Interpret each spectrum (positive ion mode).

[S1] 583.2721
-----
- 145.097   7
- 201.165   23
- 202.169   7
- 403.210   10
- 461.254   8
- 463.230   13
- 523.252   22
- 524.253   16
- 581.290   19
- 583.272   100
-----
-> Tentative composition C27H44NaO12+. This scan alone may not settle the call. Eluted at 5.6 min.

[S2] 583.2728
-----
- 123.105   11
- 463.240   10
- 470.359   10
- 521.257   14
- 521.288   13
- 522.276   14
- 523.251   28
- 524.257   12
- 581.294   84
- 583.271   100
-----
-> Tentative composition C27H44NaO12+. This scan alone may not settle the call. Eluted at 5.5 min.

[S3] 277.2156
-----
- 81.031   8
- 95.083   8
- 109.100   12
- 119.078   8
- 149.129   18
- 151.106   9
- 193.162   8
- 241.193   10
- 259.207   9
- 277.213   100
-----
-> Likely formula C18H28O2 ([M+H]+, ion C18H29O2+). Eluted at 5.3 min.

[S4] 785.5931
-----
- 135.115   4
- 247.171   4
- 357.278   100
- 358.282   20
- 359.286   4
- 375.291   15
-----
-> The ion is C48H81O8+. This scan alone may not settle the call. Confidence 0.97. Eluted at 5.4 min.
Peak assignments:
- 357.278: C24H37O2+

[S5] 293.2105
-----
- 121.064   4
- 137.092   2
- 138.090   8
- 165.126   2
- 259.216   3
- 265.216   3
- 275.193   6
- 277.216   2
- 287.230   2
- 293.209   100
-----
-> Tentative composition C18H29O3+. Eluted at 5.5 min.

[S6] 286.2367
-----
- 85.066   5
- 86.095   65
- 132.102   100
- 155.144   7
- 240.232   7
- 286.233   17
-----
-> Likely formula C16H31NO3 ([M+H]+, ion C16H32NO3+). This scan alone may not settle the call. Confidence 0.88. Eluted at 5.7 min.
Structure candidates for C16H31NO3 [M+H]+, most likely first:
- 30% Leu-C10:0, CCCCCCCCCC(=O)NC(CC(C)C)C(=O)O
- 11% 2-(decanoylamino)hexanoic acid, CCCCCCCCCC(=O)NC(CCCC)C(=O)O
- 59% not listed
Peak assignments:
- 86.095: C5H12N+
- 132.102: C6H14NO2+ (loss of C10H18O)
- 286.233: precursor

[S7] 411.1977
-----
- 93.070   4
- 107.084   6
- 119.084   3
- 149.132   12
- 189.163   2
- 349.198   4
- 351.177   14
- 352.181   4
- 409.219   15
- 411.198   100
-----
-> Tentative composition C19H32NaO8+. This scan alone may not settle the call. Confidence 0.82. Eluted at 5.3 min.
Peak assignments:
- 93.070: C7H9+
- 107.084: C8H11+
- 149.132: C11H17+
- 189.163: C14H21+
- 349.198: C18H30NaO5+ (loss of CH2O3)
- 351.177: C17H28NaO6+ (loss of C2H4O2)
- 411.198: precursor

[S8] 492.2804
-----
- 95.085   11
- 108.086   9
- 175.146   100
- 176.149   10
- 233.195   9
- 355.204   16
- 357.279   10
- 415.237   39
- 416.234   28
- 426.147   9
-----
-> The ion is C23H42NO10+. This scan alone may not settle the call. Confidence 0.92. Eluted at 5.5 min.
Peak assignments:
- 95.085: C7H11+
- 175.146: C13H19+

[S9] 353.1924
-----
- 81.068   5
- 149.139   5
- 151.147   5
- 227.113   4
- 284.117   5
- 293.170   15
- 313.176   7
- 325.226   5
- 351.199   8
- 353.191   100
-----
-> Tentative composition C17H30NaO6+. Eluted at 5.6 min.

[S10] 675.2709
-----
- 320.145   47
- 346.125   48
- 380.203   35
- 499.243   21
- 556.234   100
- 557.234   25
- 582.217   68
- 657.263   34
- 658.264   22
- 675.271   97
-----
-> Candidate ion formulas, none certain: C33H43N2O13+ (87% of fragment height). Eluted at 5.3 min.

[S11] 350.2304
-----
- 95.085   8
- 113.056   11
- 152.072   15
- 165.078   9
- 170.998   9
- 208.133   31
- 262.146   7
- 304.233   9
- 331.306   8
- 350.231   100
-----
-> Tentative composition C20H32NO4+. This scan alone may not settle the call. Eluted at 5.7 min.

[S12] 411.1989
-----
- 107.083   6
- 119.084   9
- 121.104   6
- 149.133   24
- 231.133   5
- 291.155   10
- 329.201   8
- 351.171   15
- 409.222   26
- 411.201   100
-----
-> Small ions: 149.133 C11H17+. Eluted at 5.3 min.

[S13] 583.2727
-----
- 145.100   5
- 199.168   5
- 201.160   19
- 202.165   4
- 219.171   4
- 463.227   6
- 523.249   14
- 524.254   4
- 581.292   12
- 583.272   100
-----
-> Likely formula C27H44O12 ([M+Na]+, ion C27H44NaO12+). Confidence 0.70. Eluted at 5.7 min.
Peak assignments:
- 145.100: C11H13+
- 199.168: C12H23O2+
- 219.171: C13H24NaO+
- 523.249: C25H40NaO10+ (loss of C2H4O2)
- 583.272: precursor

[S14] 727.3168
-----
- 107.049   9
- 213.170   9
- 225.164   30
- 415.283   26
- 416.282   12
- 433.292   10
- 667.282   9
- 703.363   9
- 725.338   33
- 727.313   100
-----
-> Small ions: 107.049 C7H7O+. Eluted at 5.5 min.

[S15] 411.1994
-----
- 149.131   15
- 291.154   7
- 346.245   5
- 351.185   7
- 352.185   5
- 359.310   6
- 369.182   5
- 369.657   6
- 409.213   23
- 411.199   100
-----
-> Tentative composition C19H32NaO8+. This scan alone may not settle the call. Eluted at 5.2 min.

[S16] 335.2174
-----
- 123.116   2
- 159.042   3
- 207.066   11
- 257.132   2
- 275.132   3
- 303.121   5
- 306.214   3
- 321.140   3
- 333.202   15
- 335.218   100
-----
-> Tentative composition C18H32NaO4+. This scan alone may not settle the call. Eluted at 5.2 min.

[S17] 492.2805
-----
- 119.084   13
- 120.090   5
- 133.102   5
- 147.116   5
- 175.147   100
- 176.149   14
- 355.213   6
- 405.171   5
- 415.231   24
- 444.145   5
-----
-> Likely formula C23H38O10 ([M+NH4]+, ion C23H42NO10+). This scan alone may not settle the call. Confidence 0.87. Eluted at 5.5 min.
Peak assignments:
- 147.116: C11H15+
- 175.147: C13H19+
- 415.231: C21H35O8+ (loss of C2H7NO2)

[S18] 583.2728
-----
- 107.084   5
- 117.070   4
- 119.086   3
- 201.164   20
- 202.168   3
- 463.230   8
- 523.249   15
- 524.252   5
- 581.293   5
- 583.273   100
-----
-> Tentative composition C27H44NaO12+. This scan alone may not settle the call. Eluted at 5.7 min.

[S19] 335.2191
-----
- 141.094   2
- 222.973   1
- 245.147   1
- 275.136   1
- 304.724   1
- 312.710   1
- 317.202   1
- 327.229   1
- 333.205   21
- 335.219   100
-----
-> Tentative composition C20H31O4+. This scan alone may not settle the call. Eluted at 5.2 min.

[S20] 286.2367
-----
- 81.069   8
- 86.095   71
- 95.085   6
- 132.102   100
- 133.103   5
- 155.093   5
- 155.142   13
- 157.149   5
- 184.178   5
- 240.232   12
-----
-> [M+H]+ of C16H31NO3; a weak lead is 2-(decanoylamino)hexanoic acid, CCCCCCCCCC(=O)NC(CCCC)C(=O)O or something close to it. Confidence 0.51. Eluted at 5.7 min.
Structure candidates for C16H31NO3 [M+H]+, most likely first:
- 30% Leu-C10:0, CCCCCCCCCC(=O)NC(CC(C)C)C(=O)O
- 4% 2-(decanoylamino)hexanoic acid, CCCCCCCCCC(=O)NC(CCCC)C(=O)O
- 3% 2-(decanoylamino)-3-methylpentanoic acid, CCCCCCCCCC(=O)NC(C(=O)O)C(C)CC (in silico)
- 63% not listed
Peak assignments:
- 81.069: C6H9+
- 86.095: C5H12N+
- 95.085: C7H11+ (loss of C9H21NO3)
- 132.102: C6H14NO2+ (loss of C10H18O)
- 155.142: C10H19O+ (loss of C6H13NO2)
- 240.232: C15H30NO+ (loss of CH2O2)

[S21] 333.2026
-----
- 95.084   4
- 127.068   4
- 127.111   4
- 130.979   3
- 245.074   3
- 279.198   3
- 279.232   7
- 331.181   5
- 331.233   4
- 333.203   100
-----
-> Tentative composition C18H30NaO4+. This scan alone may not settle the call. Eluted at 5.6 min.

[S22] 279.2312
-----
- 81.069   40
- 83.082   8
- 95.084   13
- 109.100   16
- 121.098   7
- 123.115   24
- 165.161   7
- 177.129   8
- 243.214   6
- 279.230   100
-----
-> The ion is C18H31O2+. This scan alone may not settle the call. Confidence 0.98. Eluted at 5.7 min.
Peak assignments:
- 81.069: C6H9+ (loss of C12H22O2)
- 109.100: C8H13+ (loss of C10H18O2)
- 123.115: C9H15+ (loss of C9H16O2)
- 279.230: precursor

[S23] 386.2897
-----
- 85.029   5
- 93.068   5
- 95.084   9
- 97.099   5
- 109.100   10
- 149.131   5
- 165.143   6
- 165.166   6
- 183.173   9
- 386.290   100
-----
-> Tentative composition C21H40NO5+. Eluted at 5.3 min.

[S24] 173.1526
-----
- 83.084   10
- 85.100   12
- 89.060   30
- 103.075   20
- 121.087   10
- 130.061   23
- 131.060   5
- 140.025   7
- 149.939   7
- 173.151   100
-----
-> Small ions: 103.075 C5H11O2+, 89.060 C4H9O2+, 85.100 C6H13+. Eluted at 5.6 min.

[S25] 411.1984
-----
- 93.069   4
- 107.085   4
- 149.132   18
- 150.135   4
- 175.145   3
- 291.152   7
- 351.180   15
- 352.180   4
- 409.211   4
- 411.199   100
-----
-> Tentative composition C19H32NaO8+. Confidence 0.77. Eluted at 5.3 min.
Peak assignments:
- 93.069: C7H9+
- 107.085: C8H11+
- 149.132: C11H17+
- 351.180: C19H27O6+ (loss of H5NaO2)
- 411.199: precursor

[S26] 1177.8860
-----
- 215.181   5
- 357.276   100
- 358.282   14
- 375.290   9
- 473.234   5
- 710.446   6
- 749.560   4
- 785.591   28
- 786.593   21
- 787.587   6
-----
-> Tentative composition C71H122N2O9P+. Confidence 0.55. Eluted at 5.4 min.
Peak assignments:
- 357.276: C24H37O2+

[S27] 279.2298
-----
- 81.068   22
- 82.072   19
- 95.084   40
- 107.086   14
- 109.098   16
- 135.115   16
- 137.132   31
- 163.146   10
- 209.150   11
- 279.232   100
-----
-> The ion is C18H31O2+. This scan alone may not settle the call. Eluted at 5.7 min.

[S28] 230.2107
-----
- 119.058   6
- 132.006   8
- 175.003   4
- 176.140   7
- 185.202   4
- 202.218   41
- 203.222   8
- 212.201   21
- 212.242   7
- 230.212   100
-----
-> The ion is C13H28NO2+. This scan alone may not settle the call. Eluted at 5.2 min.

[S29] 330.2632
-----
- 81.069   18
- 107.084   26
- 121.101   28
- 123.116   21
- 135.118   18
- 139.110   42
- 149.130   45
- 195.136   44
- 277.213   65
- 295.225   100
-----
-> Tentative composition C18H36NO4+. This scan alone may not settle the call. Confidence 0.87. Eluted at 5.3 min.
Peak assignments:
- 81.069: C6H9+
- 121.101: C9H13+
- 123.116: C9H15+
- 277.213: C18H29O2+ (loss of 2 H2O + NH3)
- 295.225: C18H31O3+ (loss of H2O + NH3)

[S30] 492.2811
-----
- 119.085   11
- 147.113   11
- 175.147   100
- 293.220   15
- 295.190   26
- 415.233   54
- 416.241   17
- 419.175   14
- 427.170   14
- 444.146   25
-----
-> The ion is C23H42NO10+. This scan alone may not settle the call. Eluted at 5.5 min.

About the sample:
Source: Homo sapiens
Mass spectrometer: maXis
Study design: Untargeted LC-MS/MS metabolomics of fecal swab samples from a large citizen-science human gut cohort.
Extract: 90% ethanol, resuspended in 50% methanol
Material: feces
Dataset: AmericanGut3K dataset
Tags: Fecal
